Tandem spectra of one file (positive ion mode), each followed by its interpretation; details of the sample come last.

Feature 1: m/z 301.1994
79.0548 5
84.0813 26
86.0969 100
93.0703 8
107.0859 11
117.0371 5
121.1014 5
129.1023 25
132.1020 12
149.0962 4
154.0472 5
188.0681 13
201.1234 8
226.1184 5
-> By mass alone: 129.1023 C6H13N2O+, 107.0859 C8H11+, 93.0703 C7H9+, 86.0969 C5H12N+, 84.0813 C5H10N+. Possible markers: 86.0969 (leucine or isoleucine immonium), 84.0813 (lysine or pipecolate immonium). RT = 4.2 min

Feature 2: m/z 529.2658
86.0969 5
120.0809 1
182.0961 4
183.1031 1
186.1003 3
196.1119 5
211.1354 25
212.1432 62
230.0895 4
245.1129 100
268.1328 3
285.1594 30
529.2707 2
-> Ranked ion formulas (unconfirmed): C27H37N4O7+ (97% of fragment height). By mass alone: 86.0969 C5H12N+. RT = 4.5 min

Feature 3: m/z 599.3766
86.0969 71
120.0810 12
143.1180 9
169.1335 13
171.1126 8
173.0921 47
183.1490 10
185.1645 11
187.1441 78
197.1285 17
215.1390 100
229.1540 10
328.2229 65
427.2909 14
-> Ion C28H51N6O8+, likely [M+H]+ of C28H50N6O8; structure open. RT = 4.7 min.
Peak assignments: 86.0969 C5H12N+ | 120.0810 C8H10N+ | 143.1180 C7H15N2O+ | 169.1335 C9H17N2O+ | 171.1126 C8H15N2O2+ | 173.0921 C7H13N2O3+ | 183.1490 C10H19N2O+ | 185.1645 C10H21N2O+ | 187.1441 C9H19N2O2+ | 197.1285 C10H17N2O2+ | 215.1390 C10H19N2O3+ | 328.2229 C16H30N3O4+ | 427.2909 C21H39N4O5+

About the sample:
Source given for the study: environmental samples
Mass spectrometer: Q Exactive
Study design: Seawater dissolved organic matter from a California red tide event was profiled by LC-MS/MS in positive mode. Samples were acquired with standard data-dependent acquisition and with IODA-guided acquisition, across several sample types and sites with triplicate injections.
Method: IODA acquisition, positive mode
Material: seawater dissolved organic matter
Project: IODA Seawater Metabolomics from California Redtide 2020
